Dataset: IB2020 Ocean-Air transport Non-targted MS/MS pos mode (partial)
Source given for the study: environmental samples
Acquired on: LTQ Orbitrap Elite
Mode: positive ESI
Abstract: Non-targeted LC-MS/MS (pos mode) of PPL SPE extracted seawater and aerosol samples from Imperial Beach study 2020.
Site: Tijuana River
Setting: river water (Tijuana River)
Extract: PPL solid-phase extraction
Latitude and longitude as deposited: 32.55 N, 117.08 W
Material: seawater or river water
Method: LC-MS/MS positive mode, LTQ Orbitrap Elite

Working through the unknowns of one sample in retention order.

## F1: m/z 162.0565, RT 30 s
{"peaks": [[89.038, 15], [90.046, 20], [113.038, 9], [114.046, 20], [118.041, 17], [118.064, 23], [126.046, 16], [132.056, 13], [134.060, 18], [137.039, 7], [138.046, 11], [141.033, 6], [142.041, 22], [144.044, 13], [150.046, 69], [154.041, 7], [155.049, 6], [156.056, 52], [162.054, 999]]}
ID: Mass differences fit CO to 134.060. Small ions: 89.038 C7H5+.

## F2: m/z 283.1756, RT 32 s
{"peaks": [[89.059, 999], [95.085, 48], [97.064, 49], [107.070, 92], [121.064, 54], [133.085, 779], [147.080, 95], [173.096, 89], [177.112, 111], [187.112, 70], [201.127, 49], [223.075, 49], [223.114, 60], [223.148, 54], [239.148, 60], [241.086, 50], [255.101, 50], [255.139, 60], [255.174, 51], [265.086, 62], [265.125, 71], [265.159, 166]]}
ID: Small ions: 133.085 C6H13O3+, 107.070 C4H11O3+, 89.059 C4H9O2+. Tentative formulas, best first: C12H27O7+ 0.54. The first would be C12H26O7 as [M+H]+. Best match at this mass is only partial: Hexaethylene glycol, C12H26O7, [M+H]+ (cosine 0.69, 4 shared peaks).

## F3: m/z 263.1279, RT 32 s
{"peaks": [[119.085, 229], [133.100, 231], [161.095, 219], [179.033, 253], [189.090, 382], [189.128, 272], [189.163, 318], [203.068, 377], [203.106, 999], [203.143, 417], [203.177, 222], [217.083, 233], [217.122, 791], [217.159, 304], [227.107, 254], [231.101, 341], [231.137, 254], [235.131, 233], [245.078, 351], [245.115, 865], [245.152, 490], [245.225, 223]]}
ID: Mass differences fit H2O to 245.115, CH4O to 231.101, CH2O2 to 217.122, C2H4O2 to 203.106. Tentative formulas, best first: C15H19O4+ 0.91. If C15H19O4+: assigned ions: 245.115 C15H17O3+, 231.101 C14H15O3+, 217.122 C14H17O2+, 203.106 C13H15O2+, 189.128 C13H17O+, 189.090 C12H13O2+. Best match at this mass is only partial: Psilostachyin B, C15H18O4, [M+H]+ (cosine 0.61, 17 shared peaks).

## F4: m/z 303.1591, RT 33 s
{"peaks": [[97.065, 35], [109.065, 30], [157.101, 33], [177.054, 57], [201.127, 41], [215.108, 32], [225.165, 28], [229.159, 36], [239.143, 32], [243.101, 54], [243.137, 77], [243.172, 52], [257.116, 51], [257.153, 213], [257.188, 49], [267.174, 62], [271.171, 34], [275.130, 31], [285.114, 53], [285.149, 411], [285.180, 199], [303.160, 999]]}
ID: Mass differences fit CH2O2 to 257.153, C2H6O to 257.116, C2H4O2 to 243.137. Small ions: 97.065 C6H9O+.

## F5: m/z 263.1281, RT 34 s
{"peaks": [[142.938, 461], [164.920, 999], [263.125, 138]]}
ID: Best ion formula, uncertain: C15H19O4+. Some main peaks are unassigned, so the spectrum may be mixed.

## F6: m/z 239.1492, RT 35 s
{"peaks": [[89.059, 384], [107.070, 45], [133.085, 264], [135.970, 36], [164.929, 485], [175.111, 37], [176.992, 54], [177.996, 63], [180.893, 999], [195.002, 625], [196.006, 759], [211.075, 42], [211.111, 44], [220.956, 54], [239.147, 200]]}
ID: Best ion formula, uncertain: C10H23O6+. This scan alone may not settle the call. Some main peaks are unassigned, so the spectrum may be mixed.

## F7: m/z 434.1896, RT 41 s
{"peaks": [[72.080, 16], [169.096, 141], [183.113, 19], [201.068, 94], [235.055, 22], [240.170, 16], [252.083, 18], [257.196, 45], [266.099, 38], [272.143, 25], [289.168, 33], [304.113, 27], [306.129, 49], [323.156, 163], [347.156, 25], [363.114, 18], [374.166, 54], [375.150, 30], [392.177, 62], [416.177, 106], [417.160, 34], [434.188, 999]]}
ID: Mass differences fit NH3 to 417.160, H2O to 416.177, C2H2O to 392.177, C2H4O2 to 374.166. Small ions: 169.096 C8H13N2O2+, 72.080 C4H10N+. Tentative formulas, best first: C17H32N5O4S2+ 0.20.

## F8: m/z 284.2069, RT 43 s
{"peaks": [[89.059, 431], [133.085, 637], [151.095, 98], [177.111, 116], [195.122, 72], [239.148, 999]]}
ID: Mass differences fit C2H7N to 239.148. Assigned ions: 239.148 C10H23O6+, 151.095 C6H15O4+, 133.085 C6H13O3+, 89.059 C4H9O2+. Tentatively 3,6,9,12,15-Pentaoxaheptadecan-1-ol, CCOCCOCCOCCOCCOCCO (C12H26O6, [M+NH4]+). Confidence 0.55.
Ranked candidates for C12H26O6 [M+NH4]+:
  3,6,9,12,15-Pentaoxaheptadecan-1-ol, CCOCCOCCOCCOCCOCCO 0.55
  not listed 0.45

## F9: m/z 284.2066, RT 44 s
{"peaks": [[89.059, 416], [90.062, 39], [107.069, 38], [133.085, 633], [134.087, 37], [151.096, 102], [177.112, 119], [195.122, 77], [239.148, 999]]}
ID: Mass differences fit C2H7N to 239.148. Tentatively 3,6,9,12,15-Pentaoxaheptadecan-1-ol, CCOCCOCCOCCOCCOCCO (C12H26O6, [M+NH4]+). Likely class: Organooxygen compounds. Confidence 0.55.
Ranked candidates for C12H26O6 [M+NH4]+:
  3,6,9,12,15-Pentaoxaheptadecan-1-ol, CCOCCOCCOCCOCCOCCO 0.55
  not listed 0.45

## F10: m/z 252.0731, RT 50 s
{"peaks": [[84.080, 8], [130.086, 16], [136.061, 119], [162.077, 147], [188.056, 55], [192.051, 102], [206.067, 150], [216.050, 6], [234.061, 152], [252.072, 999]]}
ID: Mass differences fit H2O to 234.061, CH2O2 to 206.067, C2H4O2 to 192.051, CH2O2 + H2O to 188.056. Tentatively 2-(9H-purin-6-ylamino)butanedioic acid, O=C(O)CC(Nc1ncnc2[nH]cnc12)C(=O)O (C9H9N5O4, [M+H]+). Likely class: Carboxylic acids and derivatives. Confidence 0.69.
Ranked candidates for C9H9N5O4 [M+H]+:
  2-(9H-purin-6-ylamino)butanedioic acid, O=C(O)CC(Nc1ncnc2[nH]cnc12)C(=O)O 0.69
  not listed 0.31

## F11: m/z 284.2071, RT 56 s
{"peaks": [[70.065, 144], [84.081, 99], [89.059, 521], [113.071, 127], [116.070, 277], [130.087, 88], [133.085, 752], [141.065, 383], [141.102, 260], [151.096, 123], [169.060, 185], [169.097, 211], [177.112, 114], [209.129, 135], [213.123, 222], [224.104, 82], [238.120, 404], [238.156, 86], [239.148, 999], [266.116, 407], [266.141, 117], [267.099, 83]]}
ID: Mass differences fit C2H7N to 239.148. The ion is C12H30NO6+. Likely class: Organooxygen compounds. This scan alone may not settle the call. Confidence 0.96.

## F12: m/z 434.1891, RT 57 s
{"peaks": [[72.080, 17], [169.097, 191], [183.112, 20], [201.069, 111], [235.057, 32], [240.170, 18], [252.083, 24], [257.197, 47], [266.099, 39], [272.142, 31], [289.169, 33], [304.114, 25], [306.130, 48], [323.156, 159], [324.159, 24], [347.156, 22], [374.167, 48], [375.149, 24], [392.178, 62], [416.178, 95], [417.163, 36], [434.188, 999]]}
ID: Mass differences fit C2H4O2 to 374.167. Small ions: 169.097 C8H13N2O2+, 72.080 C4H10N+. Tentative formulas, best first: C25H28N3O2S+ 0.32.

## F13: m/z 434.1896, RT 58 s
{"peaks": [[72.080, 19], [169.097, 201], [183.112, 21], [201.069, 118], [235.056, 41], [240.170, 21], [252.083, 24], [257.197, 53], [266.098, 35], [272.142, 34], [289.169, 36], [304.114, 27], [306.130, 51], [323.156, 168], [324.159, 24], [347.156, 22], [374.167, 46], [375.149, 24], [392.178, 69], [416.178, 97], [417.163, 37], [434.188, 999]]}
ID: Mass differences fit H2O to 416.178, C2H2O to 392.178, C2H4O2 to 374.167. Tentative formulas, best first: C25H28N3O2S+ 0.56. The first would be C25H27N3O2S as [M+H]+. If C25H28N3O2S+: fragments: 323.156 C20H23N2S+, 169.097 C8H13N2O2+.

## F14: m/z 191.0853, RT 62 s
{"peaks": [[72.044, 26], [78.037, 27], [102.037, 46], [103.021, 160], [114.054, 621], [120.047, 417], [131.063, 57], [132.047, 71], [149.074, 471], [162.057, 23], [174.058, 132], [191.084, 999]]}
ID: Mass differences fit NH3 to 174.058, C2H2O to 149.074. Peaks explained: 174.058 C7H12NO2S+, 149.074 C5H13N2OS+, 132.047 C5H10NOS+, 120.047 C4H10NOS+, 114.054 C5H8NO2+, 103.021 C4H7OS+. Ion C7H15N2O2S+, likely [M+H]+ of C7H14N2O2S; structure open. Confidence 0.90.
Ranked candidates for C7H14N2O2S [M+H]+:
  S-[2-(3-aminopropanoylamino)ethyl] ethanethioate, CC(=O)SCCNC(=O)CCN 0.38
  CC(=O)NCCC(=O)SCCN (in silico) 0.04
  not listed 0.58

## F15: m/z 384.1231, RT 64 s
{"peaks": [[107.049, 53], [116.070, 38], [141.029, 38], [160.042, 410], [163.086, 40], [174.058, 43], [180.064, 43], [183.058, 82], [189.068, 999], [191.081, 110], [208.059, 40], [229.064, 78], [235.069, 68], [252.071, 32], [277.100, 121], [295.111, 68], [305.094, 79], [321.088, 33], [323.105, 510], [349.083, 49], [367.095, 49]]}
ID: Tentatively amoxicilloic acid, CC1(C)SC(C(NC(=O)C(N)c2ccc(O)cc2)C(=O)O)NC1C(=O)O or a related isomer (C16H21N3O6S, [M+H]+). Confidence 0.52.
Ranked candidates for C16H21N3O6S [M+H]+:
  amoxicilloic acid, CC1(C)SC(C(NC(=O)C(N)c2ccc(O)cc2)C(=O)O)NC1C(=O)O 0.52
  CC(C)(S)C(N=CC(NC(=O)C(N)c1ccc(O)cc1)C(=O)O)C(=O)O 0.05
  not listed 0.43

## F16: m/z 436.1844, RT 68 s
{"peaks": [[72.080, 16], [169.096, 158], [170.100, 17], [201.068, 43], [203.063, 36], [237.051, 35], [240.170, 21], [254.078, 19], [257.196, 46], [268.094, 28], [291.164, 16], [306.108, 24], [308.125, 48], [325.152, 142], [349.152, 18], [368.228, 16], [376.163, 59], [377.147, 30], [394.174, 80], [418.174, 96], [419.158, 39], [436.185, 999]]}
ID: Small ions: 169.096 C8H13N2O2+, 72.080 C4H10N+.

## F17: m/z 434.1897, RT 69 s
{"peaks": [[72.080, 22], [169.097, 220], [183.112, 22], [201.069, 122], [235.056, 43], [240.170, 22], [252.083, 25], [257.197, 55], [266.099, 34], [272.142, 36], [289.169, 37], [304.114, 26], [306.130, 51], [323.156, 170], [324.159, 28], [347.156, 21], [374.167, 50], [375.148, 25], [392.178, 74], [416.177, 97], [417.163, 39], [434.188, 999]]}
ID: Mass differences fit H2O to 416.177, C2H2O to 392.178, C2H4O2 to 374.167. Tentative formulas, best first: C25H28N3O2S+ 0.78. The first would be C25H27N3O2S as [M+H]+. If C25H28N3O2S+: peaks explained: 416.177 C25H26N3OS+, 323.156 C20H23N2S+, 169.097 C8H13N2O2+.

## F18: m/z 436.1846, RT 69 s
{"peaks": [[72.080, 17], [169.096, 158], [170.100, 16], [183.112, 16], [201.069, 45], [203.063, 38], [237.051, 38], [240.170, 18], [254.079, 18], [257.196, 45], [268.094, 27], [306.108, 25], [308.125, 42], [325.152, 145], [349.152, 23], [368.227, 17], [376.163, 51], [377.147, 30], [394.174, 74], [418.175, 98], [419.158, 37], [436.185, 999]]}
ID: Mass differences fit C2H4O2 to 376.163. Small ions: 169.096 C8H13N2O2+, 72.080 C4H10N+.

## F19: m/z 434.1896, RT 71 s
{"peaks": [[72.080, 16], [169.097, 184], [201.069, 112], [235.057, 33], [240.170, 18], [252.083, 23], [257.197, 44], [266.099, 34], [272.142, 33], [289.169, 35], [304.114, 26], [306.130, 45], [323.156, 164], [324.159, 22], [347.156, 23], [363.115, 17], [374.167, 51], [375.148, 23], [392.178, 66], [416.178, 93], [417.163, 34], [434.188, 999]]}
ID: Mass differences fit H2O to 416.178, C2H2O to 392.178, C2H4O2 to 374.167. Small ions: 169.097 C8H13N2O2+, 72.080 C4H10N+. Tentative formulas, best first: C25H28N3O2S+ 0.50; C19H29N3NaO7+ 0.47.

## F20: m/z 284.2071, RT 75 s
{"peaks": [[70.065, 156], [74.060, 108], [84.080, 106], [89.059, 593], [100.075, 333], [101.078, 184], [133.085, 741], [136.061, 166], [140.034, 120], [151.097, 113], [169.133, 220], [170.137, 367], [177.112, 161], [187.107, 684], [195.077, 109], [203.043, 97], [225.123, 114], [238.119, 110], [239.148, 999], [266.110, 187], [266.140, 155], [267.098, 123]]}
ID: Mass differences fit C2H7N to 239.148. The ion is C12H30NO6+. This scan alone may not settle the call. Confidence 0.96.

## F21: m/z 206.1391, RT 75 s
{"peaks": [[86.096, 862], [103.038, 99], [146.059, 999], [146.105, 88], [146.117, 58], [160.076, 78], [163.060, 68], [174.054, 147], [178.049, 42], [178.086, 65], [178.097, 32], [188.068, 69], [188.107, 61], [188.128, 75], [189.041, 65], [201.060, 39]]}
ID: Assigned ions: 188.128 C9H18NO3+, 146.117 C7H16NO2+, 103.038 C4H7O3+, 86.096 C5H12N+. Best ion formula, uncertain: C9H20NO4+.

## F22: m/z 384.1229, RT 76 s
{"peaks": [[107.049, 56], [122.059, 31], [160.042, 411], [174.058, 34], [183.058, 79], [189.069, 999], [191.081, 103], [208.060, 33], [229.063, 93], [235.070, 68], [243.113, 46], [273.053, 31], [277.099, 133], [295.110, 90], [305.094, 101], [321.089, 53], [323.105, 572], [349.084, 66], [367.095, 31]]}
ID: Main product ions: 323.105 C15H19N2O4S+, 160.042 C6H10NO2S+. Tentatively amoxicilloic acid, CC1(C)SC(C(NC(=O)C(N)c2ccc(O)cc2)C(=O)O)NC1C(=O)O or a related isomer (C16H21N3O6S, [M+H]+). Confidence 0.52.
Ranked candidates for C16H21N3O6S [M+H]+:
  amoxicilloic acid, CC1(C)SC(C(NC(=O)C(N)c2ccc(O)cc2)C(=O)O)NC1C(=O)O 0.52
  CC(C)(S)C(N=CC(NC(=O)C(N)c1ccc(O)cc1)C(=O)O)C(=O)O 0.05
  not listed 0.43
